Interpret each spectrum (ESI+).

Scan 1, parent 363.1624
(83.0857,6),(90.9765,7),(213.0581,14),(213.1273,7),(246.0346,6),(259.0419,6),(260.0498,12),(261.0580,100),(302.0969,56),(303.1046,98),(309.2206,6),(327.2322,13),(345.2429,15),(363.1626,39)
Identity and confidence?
Formula candidates: C21H20FN4O+ 0.72; C20H27O4S+ 0.26. The first would be C21H19FN4O as [M+H]+. Assuming C21H20FN4O+: fragments: 303.1046 C18H12FN4+, 302.0969 C20H13FNO+, 213.1273 C15H17O+, 213.0581 C11H6FN4+, 83.0857 C6H11+. Eluted at 272 s.

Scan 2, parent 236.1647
(121.0648,82) C8H9O+,(133.0646,4),(150.0915,100) C9H12NO+,(159.0653,24),(236.1638,15) precursor
What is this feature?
Ion C14H22NO2+, likely [M+H]+ of C14H21NO2; structure open. (p = 0.88). Eluted at 104 s.

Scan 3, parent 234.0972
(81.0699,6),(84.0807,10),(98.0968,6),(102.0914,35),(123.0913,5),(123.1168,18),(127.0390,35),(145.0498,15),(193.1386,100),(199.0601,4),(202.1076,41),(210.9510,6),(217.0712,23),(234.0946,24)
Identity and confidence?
Composition C9H16NO6+; not identified further. Eluted at 101 s.

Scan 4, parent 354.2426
(121.0649,11) C8H9O+,(161.0598,20) C10H9O2+,(179.1065,3) C11H15O2+,(203.1065,52) C13H15O2+,(207.0652,18),(207.1007,4),(234.1853,16) C15H24NO+,(249.1120,23),(354.2427,100) precursor
Best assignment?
Best ion formula, uncertain: C23H32NO2+. (p = 0.83). Eluted at 222 s.
Chance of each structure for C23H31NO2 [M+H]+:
  CC(C)CCC1(c2cccc(O)c2)CCN(CCc2ccc(O)cc2)C1 (0.11)
  CC(C)(C)CC1(c2cccc(O)c2)CCN(CCc2ccc(O)cc2)C1 (0.05)
  not listed (0.84)

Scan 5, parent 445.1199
(81.0701,4),(86.0965,4),(91.0579,6) C4H11S+,(93.0698,3),(95.0854,4) C7H11+,(121.0649,100) C8H9O+,(131.1180,9),(138.0914,39) C8H12NO+,(167.0558,4),(359.0288,11),(400.3213,47)
What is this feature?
Best ion formula, uncertain: C23H20F3N2O2S+. Another ion of the same compound would help confirm this. (p = 0.72). Eluted at 370 s.

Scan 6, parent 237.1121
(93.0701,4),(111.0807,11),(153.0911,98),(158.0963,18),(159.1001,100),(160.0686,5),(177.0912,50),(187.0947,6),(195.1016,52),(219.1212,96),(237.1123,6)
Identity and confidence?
Best ion formula, uncertain: C13H17O4+. Eluted at 178 s.

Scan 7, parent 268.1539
(80.9479,6),(84.0810,17) C5H10N+,(102.0911,4) C5H12NO+,(112.0752,5) C6H10NO+,(123.1167,5) C9H15+,(143.0944,5),(149.0233,22),(151.0759,6) C9H11O2+,(174.1280,29) C12H16N+,(177.0548,25),(202.1078,11) C9H16NO4+,(226.0868,5),(250.1862,12),(251.1281,100) C14H19O4+
Best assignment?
Best ion formula, uncertain: C14H22NO4+. (p = 0.70). Eluted at 242 s.

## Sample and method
Organism or sample type: Homo sapiens
Mass spectrometer: Q Exactive
Study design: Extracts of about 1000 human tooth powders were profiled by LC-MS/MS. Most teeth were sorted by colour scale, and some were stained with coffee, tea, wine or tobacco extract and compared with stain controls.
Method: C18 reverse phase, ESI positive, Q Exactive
Clinical group: no disease reported
Extract: methanol-water (1:1)
Material: tooth powder
Project: phase2 1000 teeth
Keywords: Teeth, Stains
